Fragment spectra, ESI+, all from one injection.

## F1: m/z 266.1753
81.0712 <1>; 84.9610 <1>; 85.1023 <1>; 86.0612 <1>; 87.0447 <38> "C4H7O2+"; 87.0810 <16> "C5H11O+"; 91.0556 <1>; 95.0867 <2>; 101.0602 <49> "C5H9O2+"; 119.0504 <3>; 120.0823 <1>; 129.1400 <2>; 145.0659 <3>; 161.0611 <2>; 163.0776 <6>; 164.0729 <20>; 172.0968 <69> "C8H14NO3+ loss of C7H10"; 175.0779 <2>; 177.0565 <2>; 180.1019 <13> "C10H14NO2+ loss of C5H10O"; 181.1073 <1>; 186.1125 <100> "C9H16NO3+ loss of C6H8"; 194.0820 <4> "C10H12NO3+ loss of C5H12"; 208.0978 <5> "C11H14NO3+ loss of C4H10"; 216.8937 <1>; 217.1265 <2>; 218.1969 <1>; 220.9079 <2>; 234.1488 <14> "C14H20NO2+ loss of CH4O"; 235.1548 <2>; 243.8913 <1>; 244.8902 <5>; 247.1451 <1>; 266.1747 <38> "C15H24NO3+ (precursor)"
Call: Ion formula probably C15H24NO3+. Confidence 0.69. RT = 139 s

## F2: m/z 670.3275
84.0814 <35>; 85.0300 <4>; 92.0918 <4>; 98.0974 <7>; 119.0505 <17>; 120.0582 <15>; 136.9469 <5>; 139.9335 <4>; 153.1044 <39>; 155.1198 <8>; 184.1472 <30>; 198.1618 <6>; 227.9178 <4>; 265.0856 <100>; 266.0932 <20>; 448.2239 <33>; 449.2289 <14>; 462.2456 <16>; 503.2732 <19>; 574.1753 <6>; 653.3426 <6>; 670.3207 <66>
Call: Small ions: 98.0974 C6H12N+, 84.0814 C5H10N+. Possible markers: 84.0814 (lysine or pipecolate immonium). RT = 194 s

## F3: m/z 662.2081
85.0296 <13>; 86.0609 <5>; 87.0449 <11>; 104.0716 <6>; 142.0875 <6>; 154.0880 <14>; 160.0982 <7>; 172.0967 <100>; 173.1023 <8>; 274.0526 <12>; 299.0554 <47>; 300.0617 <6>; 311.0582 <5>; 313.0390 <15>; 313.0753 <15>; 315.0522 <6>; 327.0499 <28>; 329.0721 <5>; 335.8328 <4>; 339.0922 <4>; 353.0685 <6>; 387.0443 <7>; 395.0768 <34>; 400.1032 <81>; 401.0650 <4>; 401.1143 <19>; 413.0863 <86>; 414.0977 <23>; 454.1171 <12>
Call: Small ions: 104.0716 C4H10NO2+, 87.0449 C4H7O2+. RT = 155 s

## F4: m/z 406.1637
76.0229 <9>; 81.0714 <10>; 84.0458 <7>; 85.0299 <8>; 85.0661 <4>; 98.0968 <12> "C6H12N+"; 130.0506 <5> "C5H8NO3+"; 131.0857 <15> "C10H11+"; 144.0128 <4>; 145.0285 <32> "C9H5O2+"; 155.0723 <9>; 156.0841 <19> "C8H14NS+"; 156.1021 <17> "C8H14NO2+"; 157.0703 <12>; 162.0218 <26> "C5H8NO3S+"; 163.0402 <4>; 173.0826 <4>; 174.0970 <11>; 177.0547 <61> "C10H9O3+"; 179.0516 <11> "C8H9N3S+•"; 191.1096 <8> "C9H19O2S+"; 199.0366 <68>; 200.0434 <9>; 208.0604 <70> "C10H10NO4+"; 209.0641 <21>; 209.1174 <26> "C12H17O3+"; 216.0724 <9>; 226.0740 <11>; 227.1319 <9>; 231.0115 <26>; 244.0579 <30> "C8H10N3O6+"; 259.0866 <5> "C8H19O7S+"; 259.1111 <100> "C11H19N2O3S+"; 260.1145 <18>; 331.1368 <4>; 389.1862 <7>
Call: Likely formula C16H27N3O7S ([M+H]+, ion C16H28N3O7S+). Class: Carboxylic acids and derivatives. This scan alone may not settle the call. Confidence 0.85. RT = 111 s.
Possible structures for C16H27N3O7S [M+H]+ (probability): CCCC(CC=O)SCC(NC(=O)CCC(N)C(=O)O)C(=O)NCC(=O)O, p=30%; something else, p=70%

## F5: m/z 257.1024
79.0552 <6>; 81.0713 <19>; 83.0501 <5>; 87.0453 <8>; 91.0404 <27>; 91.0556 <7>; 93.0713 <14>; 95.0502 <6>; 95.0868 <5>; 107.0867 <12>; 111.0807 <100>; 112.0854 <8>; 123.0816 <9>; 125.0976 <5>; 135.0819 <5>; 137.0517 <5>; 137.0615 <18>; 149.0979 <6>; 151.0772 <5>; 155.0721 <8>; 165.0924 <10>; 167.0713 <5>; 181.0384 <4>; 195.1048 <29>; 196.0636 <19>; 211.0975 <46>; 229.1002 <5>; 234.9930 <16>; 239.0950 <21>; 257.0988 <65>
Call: Precursor loses CH2O2 to 211.0975, C6H8O6 to 81.0713. Candidate ion formulas, none certain: C12H17O6+ 0.77; C13H13N4O2+ 0.10. If right, neutral C12H16O6, [M+H]+. Assuming C12H17O6+: fragments: 211.0975 C11H15O4+, 167.0713 C9H11O3+, 165.0924 C10H13O2+, 123.0816 C8H11O+, 111.0807 C7H11O+, 107.0867 C8H11+, 95.0502 C6H7O+, 87.0453 C4H7O2+, 83.0501 C5H7O+, 79.0552 C6H7+. RT = 144 s

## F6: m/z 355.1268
84.0822 <4>; 90.9777 <7>; 109.8770 <4>; 135.0824 <5>; 174.0791 <5>; 177.0551 <6> "C10H9O3+"; 204.0672 <8>; 218.8697 <6>; 220.9375 <8>; 279.1103 <34> "C15H16N2NaO2+ loss of C2H4O3"; 280.1155 <6>; 308.9062 <19>; 323.1000 <100> "C16H16N2NaO4+ loss of CH4O"; 324.1095 <25> "C16H17N2NaO4+•"; 331.0879 <5>; 339.0562 <10>; 355.1256 <39> "C17H20N2NaO5+ (precursor)"
Call: Likely formula C17H20N2O5 ([M+Na]+, ion C17H20N2NaO5+). Confidence 0.71. RT = 192 s

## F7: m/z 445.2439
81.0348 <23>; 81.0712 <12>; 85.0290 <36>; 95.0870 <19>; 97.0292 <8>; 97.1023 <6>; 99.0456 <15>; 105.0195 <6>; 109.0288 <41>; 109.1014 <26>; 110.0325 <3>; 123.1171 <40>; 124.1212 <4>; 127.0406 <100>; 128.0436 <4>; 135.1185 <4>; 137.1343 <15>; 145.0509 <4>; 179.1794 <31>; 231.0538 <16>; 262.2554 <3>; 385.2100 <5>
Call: Small ions: 123.1171 C9H15+, 109.1014 C8H13+, 109.0288 C6H5O2+, 97.0292 C5H5O2+, 85.0290 C4H5O2+. RT = 183 s

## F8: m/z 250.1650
85.0297 <2>; 87.0453 <1>; 88.0771 <6>; 88.1134 <5>; 90.9491 <5>; 100.1135 <2>; 104.1081 <4> "C5H14NO+"; 108.9595 <1>; 111.9702 <2>; 113.9640 <31>; 116.9676 <1>; 117.1202 <1>; 124.1064 <1>; 130.9811 <2>; 131.9760 <19>; 144.9597 <2>; 158.0830 <2>; 166.0522 <1>; 166.1249 <2>; 172.1346 <1>; 176.0922 <15> "C7H14NO4+ loss of C4H10O"; 178.0889 <5>; 179.9770 <6>; 184.9560 <6>; 197.9872 <4>; 202.9670 <6>; 207.9725 <5>; 214.1441 <15> "C11H20NO3+ loss of 2 H2O"; 222.0455 <1>; 225.9823 <5>; 228.9460 <1>; 232.1328 <5>; 232.1543 <100> "C11H22NO4+ loss of H2O"; 233.1614 <17>; 246.9567 <1>; 250.1690 <15>
Call: Likely formula C11H23NO5 ([M+H]+, ion C11H24NO5+). Confidence 0.88. RT = 34 s.
Possible structures for C11H23NO5 [M+H]+ (probability): 1-butyl-2,6-bis(hydroxymethyl)piperidine-3,4,5-triol, CCCCN1C(CO)C(O)C(O)C(O)C1CO, p=38%; something else, p=62%

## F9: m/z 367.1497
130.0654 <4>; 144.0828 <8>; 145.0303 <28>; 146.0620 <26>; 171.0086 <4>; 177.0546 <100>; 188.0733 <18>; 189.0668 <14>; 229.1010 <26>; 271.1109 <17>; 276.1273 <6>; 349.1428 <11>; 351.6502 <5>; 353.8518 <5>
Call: Composition C17H23N2O7+; not identified further. This scan alone may not settle the call. RT = 62 s

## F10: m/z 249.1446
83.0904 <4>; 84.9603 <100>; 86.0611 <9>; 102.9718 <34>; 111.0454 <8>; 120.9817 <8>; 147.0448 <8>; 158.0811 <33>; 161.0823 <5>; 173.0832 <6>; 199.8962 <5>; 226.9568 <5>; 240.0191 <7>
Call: Ion formula probably C10H21N2O5+. This ion alone may not settle the call. Some main peaks are unassigned, so the spectrum may be mixed. RT = 99 s

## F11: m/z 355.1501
110.0612 <1>; 135.0460 <7>; 136.0768 <2>; 145.0301 <5>; 147.0458 <2>; 163.0389 <100> "C9H7O3+"; 164.0446 <11>; 164.0704 <25> "C9H10NO2+"; 182.0810 <28> "C9H12NO3+"; 183.0858 <3>; 192.9694 <1>; 205.2130 <1>; 302.3216 <1>; 319.1327 <2>
Call: Ion formula probably C16H23N2O7+. This ion alone may not settle the call. Confidence 0.55. RT = 48 s

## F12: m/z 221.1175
81.0712 <16>; 83.0505 <16>; 90.9781 <17>; 91.0552 <9> "C7H7+"; 93.0704 <31> "C7H9+"; 95.0861 <21> "C7H11+"; 105.0715 <13>; 107.0859 <32> "C8H11+"; 109.0662 <5>; 111.0456 <15>; 119.0508 <18>; 119.0874 <15>; 121.0664 <27>; 123.0807 <100> "C8H11O+ loss of C5H6O2"; 124.0855 <6>; 133.1028 <15>; 134.9981 <5>; 135.0823 <6>; 135.1182 <14>; 137.0614 <12>; 147.0453 <5> "C9H7O2+ loss of C4H10O"; 147.1189 <23>; 149.0609 <5> "C9H9O2+ loss of C4H8O"; 151.0754 <86> "C9H11O2+ loss of C4H6O"; 152.0800 <8>; 157.1033 <17>; 159.1180 <5> "C12H15+ loss of CH2O3"; 163.1130 <4> "C11H15O+ loss of C2H2O2"; 165.0570 <14>; 167.0702 <45> "C9H11O3+ loss of C4H6"; 175.1116 <74> "C12H15O+ loss of CH2O2"; 176.1176 <12>; 177.1290 <9>; 178.1243 <6>; 203.1101 <14>; 221.1183 <28> "C13H17O3+ (precursor)"
Call: Ion formula probably C13H17O3+. This spectrum alone may not be enough to confirm it. Confidence 0.64. RT = 161 s

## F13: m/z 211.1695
81.0705 <17> "C6H9+"; 83.0499 <10> "C5H7O+"; 83.0870 <7>; 91.0556 <4>; 93.0704 <10> "C7H9+"; 95.0507 <4>; 95.0860 <36> "C7H11+"; 97.1023 <4>; 105.0714 <7>; 107.0860 <23> "C8H11+"; 109.0664 <14>; 109.1015 <100> "C8H13+"; 110.1061 <11>; 113.0973 <3>; 119.0858 <29>; 121.1013 <14> "C9H13+ loss of C4H10O2"; 123.0821 <18>; 123.1169 <10> "C9H15+ loss of C4H8O2"; 125.0975 <2>; 130.0863 <12>; 133.1012 <26> "C10H13+ loss of C3H10O2"; 135.1169 <94> "C10H15+ loss of C3H8O2"; 136.1221 <14>; 137.0980 <23>; 138.1015 <4>; 139.1129 <4>; 149.1347 <11>; 151.1138 <11>; 151.1503 <17>; 153.1290 <5>; 165.1657 <4>; 166.0521 <7>; 175.1482 <36> "C13H19+ loss of 2 H2O"; 176.1536 <6>; 193.1588 <24> "C13H21O+ loss of H2O"; 194.0465 <3>
Call: Likely formula C13H22O2 ([M+H]+, ion C13H23O2+). Confidence 0.83. RT = 198 s

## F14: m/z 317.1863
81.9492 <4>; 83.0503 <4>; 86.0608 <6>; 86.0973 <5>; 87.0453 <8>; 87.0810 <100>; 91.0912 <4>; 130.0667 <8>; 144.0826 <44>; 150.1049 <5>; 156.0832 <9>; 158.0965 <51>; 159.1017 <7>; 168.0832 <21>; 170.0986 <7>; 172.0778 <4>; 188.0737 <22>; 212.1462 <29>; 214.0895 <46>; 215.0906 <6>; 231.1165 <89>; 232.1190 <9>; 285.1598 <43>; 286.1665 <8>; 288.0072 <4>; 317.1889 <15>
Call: Likely formula C18H24N2O3 ([M+H]+, ion C18H25N2O3+). RT = 202 s

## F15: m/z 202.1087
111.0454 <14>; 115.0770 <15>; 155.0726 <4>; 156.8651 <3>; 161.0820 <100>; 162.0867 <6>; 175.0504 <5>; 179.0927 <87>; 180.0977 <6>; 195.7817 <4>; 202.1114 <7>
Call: Composition C10H12N5+; not identified further. Some main peaks are unassigned, so the spectrum may be mixed. RT = 29 s

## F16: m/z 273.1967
81.0710 <3>; 86.0614 <2>; 87.0453 <7>; 87.0810 <46> "C5H11O+"; 90.9777 <6>; 92.0954 <2>; 95.0869 <2>; 101.0606 <5>; 111.0452 <2>; 133.1018 <2>; 135.1177 <2>; 144.0808 <100> "C10H10N+"; 145.0846 <13>; 150.1041 <2>; 158.0984 <10>; 159.1018 <3>; 166.9973 <2>; 168.0826 <2>; 170.0965 <49> "C12H12N+"; 170.1307 <2>; 171.1018 <9>; 175.0666 <3>; 187.1234 <18> "C12H15N2+ loss of C5H10O"; 193.0762 <2>; 212.1432 <41> "C15H18N+ loss of C2H7NO"; 213.1502 <8>; 219.0935 <10>; 224.1466 <10>; 241.1696 <32> "C16H21N2+ loss of CH4O"; 242.1772 <11> "C16H22N2+•"; 244.1735 <17>; 245.1769 <3>; 247.0883 <4>; 250.9395 <3>; 256.1733 <3>; 273.1960 <56> "C17H25N2O+ (precursor)"
Call: Likely formula C17H24N2O ([M+H]+, ion C17H25N2O+). Confidence 0.81. RT = 211 s

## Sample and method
Source: Zea mays
MS platform: Q-Exactive
Run details: method: Q-Exactive LC-MS/MS
Title: 3D-Maize I
Tags: Maize, Metabolomics, LC-MS/MS
Repository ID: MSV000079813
